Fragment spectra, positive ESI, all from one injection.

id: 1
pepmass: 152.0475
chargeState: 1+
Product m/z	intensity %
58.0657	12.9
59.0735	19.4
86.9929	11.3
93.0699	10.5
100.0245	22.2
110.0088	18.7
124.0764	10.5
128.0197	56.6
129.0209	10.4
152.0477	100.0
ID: By mass alone: 58.0657 C3H8N+. Elutes at 207 s.

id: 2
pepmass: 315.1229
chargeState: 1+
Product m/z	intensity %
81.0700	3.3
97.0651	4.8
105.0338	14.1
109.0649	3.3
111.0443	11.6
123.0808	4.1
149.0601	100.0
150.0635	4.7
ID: [M+H]+ of C18H18O5, probably Diethylene glycol dibenzoate, O=C(OCCOCCOC(=O)c1ccccc1)c1ccccc1. Confidence 0.82. Elutes at 262 s.
Ranked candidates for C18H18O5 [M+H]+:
- Diethylene glycol dibenzoate, O=C(OCCOCCOC(=O)c1ccccc1)c1ccccc1: 0.82
- other: 0.18

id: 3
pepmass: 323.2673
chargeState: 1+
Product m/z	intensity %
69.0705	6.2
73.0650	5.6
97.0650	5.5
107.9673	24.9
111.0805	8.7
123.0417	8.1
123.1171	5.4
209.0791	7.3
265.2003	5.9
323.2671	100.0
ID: The ion is C17H36N2NaO2+. Another ion of the same compound would help confirm this. Elutes at 342 s.

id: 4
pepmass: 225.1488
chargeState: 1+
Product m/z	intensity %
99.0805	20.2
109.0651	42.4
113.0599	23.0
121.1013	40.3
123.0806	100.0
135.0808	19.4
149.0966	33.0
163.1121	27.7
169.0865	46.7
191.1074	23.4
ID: Ion C13H21O3+, likely [M+H]+ of C13H20O3; structure open. Confidence 0.89. Elutes at 182 s.

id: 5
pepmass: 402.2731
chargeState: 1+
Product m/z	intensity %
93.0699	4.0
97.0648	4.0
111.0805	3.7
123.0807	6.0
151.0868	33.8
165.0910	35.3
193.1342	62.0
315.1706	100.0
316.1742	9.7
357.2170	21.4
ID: Losses from the precursor: C2H7N to 357.2170. By mass alone: 151.0868 C8H11N2O+, 123.0807 C8H11O+. Elutes at 293 s.

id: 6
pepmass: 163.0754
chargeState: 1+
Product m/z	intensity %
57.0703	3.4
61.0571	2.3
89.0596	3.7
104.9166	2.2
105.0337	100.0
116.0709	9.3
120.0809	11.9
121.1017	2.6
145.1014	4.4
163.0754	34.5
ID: Candidate ion formulas, none certain: C10H11O2+ 0.86. Elutes at 207 s.

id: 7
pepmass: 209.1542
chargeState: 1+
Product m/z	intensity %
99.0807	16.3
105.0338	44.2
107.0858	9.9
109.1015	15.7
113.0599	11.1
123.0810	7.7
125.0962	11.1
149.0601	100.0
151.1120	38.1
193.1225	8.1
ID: Ion C13H21O2+, likely [M+H]+ of C13H20O2; structure open. Confidence 1.00. Elutes at 204 s.
Ranked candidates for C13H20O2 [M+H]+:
- CC(=O)C=CC12OC1(C)CCCC2(C)C: 0.39
- hydroxy-beta-ionone, CC(=O)C=CC1=C(C)CC(O)CC1(C)C: 0.13
- CC(=O)C=CCC1(C)CCC(C)=C(C)O1: 0.04
- 4-(3-hydroxy-2,6,6-trimethylcyclohexen-1-yl)but-3-en-2-one, CC(=O)C=CC1=C(C)C(O)CCC1(C)C: 0.03
- other: 0.41

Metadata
Organism or sample type: Homo sapiens
Instrument: Q Exactive
Study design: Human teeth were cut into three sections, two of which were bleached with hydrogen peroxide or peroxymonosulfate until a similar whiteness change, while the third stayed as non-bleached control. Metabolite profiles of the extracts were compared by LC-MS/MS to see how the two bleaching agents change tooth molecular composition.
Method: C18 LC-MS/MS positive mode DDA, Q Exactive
Treatment: hydrogen peroxide bleaching
Material: tooth crown (enamel and dentin)
Study: phase 3 300 human teeth samples
Keywords: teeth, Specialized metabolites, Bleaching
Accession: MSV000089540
